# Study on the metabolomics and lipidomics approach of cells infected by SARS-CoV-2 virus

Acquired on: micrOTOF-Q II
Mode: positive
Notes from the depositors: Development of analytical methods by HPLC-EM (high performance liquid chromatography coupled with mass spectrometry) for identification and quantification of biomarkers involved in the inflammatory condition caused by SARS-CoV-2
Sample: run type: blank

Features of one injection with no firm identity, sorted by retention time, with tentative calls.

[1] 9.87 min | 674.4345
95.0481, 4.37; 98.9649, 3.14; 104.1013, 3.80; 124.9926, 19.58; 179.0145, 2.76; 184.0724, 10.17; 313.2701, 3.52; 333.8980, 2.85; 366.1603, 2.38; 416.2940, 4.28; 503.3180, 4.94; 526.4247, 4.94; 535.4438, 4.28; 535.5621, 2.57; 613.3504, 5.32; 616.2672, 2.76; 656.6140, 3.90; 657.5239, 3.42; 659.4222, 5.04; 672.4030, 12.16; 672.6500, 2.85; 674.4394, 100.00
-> Best ion formula, uncertain: C35H65NO9P+.

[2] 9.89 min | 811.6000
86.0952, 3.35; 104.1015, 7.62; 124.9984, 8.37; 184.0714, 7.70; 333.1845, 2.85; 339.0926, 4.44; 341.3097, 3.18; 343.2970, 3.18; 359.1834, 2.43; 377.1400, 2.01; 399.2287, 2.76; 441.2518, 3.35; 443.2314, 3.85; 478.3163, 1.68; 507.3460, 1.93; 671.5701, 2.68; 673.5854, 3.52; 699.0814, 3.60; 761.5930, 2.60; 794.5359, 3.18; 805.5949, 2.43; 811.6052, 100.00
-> Likely the lipid PC 38:4 (C46H84NO8P, [M+H]+). The selected precursor is its M+1 isotope peak.

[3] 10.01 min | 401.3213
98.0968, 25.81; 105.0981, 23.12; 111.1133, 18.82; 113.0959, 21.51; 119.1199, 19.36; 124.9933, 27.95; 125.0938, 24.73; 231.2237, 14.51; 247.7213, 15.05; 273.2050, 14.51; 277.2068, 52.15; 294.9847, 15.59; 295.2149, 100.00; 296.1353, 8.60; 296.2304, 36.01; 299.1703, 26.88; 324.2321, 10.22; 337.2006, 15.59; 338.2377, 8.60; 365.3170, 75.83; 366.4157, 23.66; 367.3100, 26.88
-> Low-mass fragments fit 113.0959 C7H13O+, 98.0968 C6H12N+.

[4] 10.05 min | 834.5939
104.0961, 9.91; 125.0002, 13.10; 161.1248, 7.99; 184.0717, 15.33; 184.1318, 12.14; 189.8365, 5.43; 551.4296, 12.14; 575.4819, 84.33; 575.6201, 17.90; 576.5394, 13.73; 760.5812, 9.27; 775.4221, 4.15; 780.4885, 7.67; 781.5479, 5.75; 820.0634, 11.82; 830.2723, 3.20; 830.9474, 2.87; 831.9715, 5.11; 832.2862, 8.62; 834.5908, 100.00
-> Best ion formula, uncertain: C48H85NO8P+.

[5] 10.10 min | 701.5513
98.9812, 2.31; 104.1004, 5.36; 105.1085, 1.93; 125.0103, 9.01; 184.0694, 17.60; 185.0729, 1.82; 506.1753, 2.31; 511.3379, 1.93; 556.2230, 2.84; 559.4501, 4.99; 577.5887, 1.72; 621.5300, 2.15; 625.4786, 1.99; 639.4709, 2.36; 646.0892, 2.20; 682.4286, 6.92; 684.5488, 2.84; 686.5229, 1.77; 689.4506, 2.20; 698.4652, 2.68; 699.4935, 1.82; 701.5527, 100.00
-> Best ion formula, uncertain: C39H78N2O6P+.

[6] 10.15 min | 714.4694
96.0844, 5.16; 98.9789, 3.21; 104.1126, 8.09; 105.1053, 2.79; 121.1028, 3.07; 124.9990, 12.98 "C2H6O4P+"; 184.0712, 9.69 "C5H15NO4P+"; 282.2751, 4.32; 313.2670, 3.14; 454.2981, 4.39; 478.3723, 2.79; 479.2327, 2.72; 573.4769, 5.51; 575.4968, 92.24 "C37H67O4+"; 575.8400, 3.21; 576.5024, 41.06; 577.5154, 28.52 "C37H69O4+"; 577.7108, 4.46; 650.4412, 3.35; 653.3484, 6.56; 712.4645, 4.88; 714.4635, 100.00 "C38H69NO9P+ precursor"
-> A weak lead: PS 32:2, C38H70NO10P, [M+H-H2O]+. A better scan would help confirm this.

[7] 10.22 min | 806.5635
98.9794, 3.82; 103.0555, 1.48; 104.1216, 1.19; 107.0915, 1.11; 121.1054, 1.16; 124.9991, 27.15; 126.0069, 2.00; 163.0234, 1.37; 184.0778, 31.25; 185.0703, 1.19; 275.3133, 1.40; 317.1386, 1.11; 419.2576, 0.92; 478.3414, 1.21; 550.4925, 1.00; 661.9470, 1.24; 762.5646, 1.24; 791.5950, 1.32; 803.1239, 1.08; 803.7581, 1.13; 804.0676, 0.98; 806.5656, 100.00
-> Composition C46H81NO8P+; not identified further.

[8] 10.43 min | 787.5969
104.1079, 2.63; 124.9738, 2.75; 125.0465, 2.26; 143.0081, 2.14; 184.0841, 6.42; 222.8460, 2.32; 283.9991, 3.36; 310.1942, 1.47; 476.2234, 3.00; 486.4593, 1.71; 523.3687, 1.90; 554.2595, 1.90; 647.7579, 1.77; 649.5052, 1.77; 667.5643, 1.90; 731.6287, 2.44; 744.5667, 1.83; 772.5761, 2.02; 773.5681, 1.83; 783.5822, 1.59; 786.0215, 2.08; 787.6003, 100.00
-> Best ion formula, uncertain: C44H85NO8P+. The selected precursor is its M+1 isotope peak.
